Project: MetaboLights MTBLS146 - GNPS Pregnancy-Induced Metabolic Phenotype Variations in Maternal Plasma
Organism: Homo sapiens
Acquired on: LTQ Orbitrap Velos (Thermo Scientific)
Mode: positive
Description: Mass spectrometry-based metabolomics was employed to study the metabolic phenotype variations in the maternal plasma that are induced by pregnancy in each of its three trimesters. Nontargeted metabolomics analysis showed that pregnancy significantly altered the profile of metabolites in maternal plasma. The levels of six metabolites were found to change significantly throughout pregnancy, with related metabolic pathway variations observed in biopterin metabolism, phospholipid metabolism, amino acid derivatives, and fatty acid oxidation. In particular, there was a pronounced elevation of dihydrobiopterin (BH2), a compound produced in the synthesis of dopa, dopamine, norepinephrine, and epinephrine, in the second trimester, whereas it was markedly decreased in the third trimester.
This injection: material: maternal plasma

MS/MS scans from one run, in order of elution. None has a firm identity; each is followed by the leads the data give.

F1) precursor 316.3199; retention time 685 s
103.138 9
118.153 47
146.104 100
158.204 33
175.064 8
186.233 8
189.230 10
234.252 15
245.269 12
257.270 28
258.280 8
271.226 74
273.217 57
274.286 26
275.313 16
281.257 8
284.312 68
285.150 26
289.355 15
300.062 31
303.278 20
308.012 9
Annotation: Best ion formula, uncertain: C19H42NO2+. This scan alone may not settle the call. Some main peaks are unassigned, so the spectrum may be mixed.

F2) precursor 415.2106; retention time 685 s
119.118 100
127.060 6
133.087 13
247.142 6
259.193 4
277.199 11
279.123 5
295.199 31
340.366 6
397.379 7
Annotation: Best ion formula, uncertain: C22H32NaO6+. This scan alone may not settle the call. Some main peaks are unassigned, so the spectrum may be mixed.

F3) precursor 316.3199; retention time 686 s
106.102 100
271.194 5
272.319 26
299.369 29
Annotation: Best ion formula, uncertain: C19H42NO2+. This scan alone may not settle the call. Some main peaks are unassigned, so the spectrum may be mixed.

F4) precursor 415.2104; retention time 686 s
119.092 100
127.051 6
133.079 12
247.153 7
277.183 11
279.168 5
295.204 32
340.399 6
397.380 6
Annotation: Best ion formula, uncertain: C24H31O6+. This scan alone may not settle the call.

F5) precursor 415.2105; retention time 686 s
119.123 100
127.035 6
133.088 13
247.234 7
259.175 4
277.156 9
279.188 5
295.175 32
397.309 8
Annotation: Best ion formula, uncertain: C22H32NaO6+. This scan alone may not settle the call. Some main peaks are unassigned, so the spectrum may be mixed.

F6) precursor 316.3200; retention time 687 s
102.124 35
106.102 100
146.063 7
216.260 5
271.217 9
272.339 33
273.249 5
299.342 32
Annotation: Best ion formula, uncertain: C19H42NO2+. This scan alone may not settle the call.

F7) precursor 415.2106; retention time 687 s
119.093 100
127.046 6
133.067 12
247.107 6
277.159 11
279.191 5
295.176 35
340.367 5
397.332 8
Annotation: Best ion formula, uncertain: C24H31O6+. This scan alone may not settle the call. Some main peaks are unassigned, so the spectrum may be mixed.

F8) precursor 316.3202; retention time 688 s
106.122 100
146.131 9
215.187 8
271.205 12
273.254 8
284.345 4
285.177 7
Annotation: Best ion formula, uncertain: C19H42NO2+. This scan alone may not settle the call. Some main peaks are unassigned, so the spectrum may be mixed.

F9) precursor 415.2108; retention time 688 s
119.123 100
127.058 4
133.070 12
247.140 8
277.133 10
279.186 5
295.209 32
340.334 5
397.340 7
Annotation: Best ion formula, uncertain: C24H31O6+. This scan alone may not settle the call. Some main peaks are unassigned, so the spectrum may be mixed.

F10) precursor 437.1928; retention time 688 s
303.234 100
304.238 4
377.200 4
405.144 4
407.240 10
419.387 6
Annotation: Best ion formula, uncertain: C24H30NaO6+. This ion alone may not settle the call. Some main peaks are unassigned, so the spectrum may be mixed.

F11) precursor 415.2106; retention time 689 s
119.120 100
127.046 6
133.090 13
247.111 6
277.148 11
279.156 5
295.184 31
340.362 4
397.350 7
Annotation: Best ion formula, uncertain: C24H31O6+. This scan alone may not settle the call. Some main peaks are unassigned, so the spectrum may be mixed.

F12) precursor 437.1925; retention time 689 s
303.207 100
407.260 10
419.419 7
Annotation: Best ion formula, uncertain: C24H30NaO6+. This ion alone may not settle the call.

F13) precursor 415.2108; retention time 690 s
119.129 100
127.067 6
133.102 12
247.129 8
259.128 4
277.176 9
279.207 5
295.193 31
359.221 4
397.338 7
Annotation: Best ion formula, uncertain: C24H31O6+. This scan alone may not settle the call. Some main peaks are unassigned, so the spectrum may be mixed.

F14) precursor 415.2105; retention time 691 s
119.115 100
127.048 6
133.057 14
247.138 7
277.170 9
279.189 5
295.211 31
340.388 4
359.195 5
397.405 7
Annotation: Best ion formula, uncertain: C24H31O6+. This scan alone may not settle the call. Some main peaks are unassigned, so the spectrum may be mixed.

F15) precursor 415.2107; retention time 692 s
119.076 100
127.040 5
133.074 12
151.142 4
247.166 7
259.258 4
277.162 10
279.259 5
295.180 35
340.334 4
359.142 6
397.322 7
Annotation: Best ion formula, uncertain: C24H31O6+. This scan alone may not settle the call. Some main peaks are unassigned, so the spectrum may be mixed.

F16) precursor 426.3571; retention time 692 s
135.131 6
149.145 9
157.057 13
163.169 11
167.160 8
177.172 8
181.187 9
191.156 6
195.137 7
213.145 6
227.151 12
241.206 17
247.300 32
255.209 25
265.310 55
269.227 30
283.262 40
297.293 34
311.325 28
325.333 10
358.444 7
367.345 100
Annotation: Best ion formula, uncertain: C25H48NO4+.

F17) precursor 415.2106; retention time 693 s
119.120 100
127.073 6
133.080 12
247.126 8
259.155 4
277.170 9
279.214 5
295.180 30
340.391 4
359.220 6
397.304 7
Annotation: Best ion formula, uncertain: C24H31O6+. This scan alone may not settle the call. Some main peaks are unassigned, so the spectrum may be mixed.

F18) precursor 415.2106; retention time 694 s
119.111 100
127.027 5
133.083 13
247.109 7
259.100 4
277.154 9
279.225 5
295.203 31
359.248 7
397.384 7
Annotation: Best ion formula, uncertain: C24H31O6+. This scan alone may not settle the call. Some main peaks are unassigned, so the spectrum may be mixed.

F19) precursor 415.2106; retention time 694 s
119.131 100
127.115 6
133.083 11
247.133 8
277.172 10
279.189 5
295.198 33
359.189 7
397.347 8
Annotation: Best ion formula, uncertain: C24H31O6+. This scan alone may not settle the call. Some main peaks are unassigned, so the spectrum may be mixed.

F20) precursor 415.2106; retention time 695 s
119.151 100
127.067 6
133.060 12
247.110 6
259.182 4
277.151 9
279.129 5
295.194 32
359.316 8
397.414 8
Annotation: Best ion formula, uncertain: C24H31O6+. This scan alone may not settle the call. Some main peaks are unassigned, so the spectrum may be mixed.

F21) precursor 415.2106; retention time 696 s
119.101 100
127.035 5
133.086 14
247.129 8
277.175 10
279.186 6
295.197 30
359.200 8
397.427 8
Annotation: Best ion formula, uncertain: C24H31O6+. This scan alone may not settle the call. Some main peaks are unassigned, so the spectrum may be mixed.

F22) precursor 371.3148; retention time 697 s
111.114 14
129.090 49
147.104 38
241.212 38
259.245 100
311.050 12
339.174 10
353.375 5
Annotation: Best ion formula, uncertain: C22H43O4+. This scan alone may not settle the call. Some main peaks are unassigned, so the spectrum may be mixed.
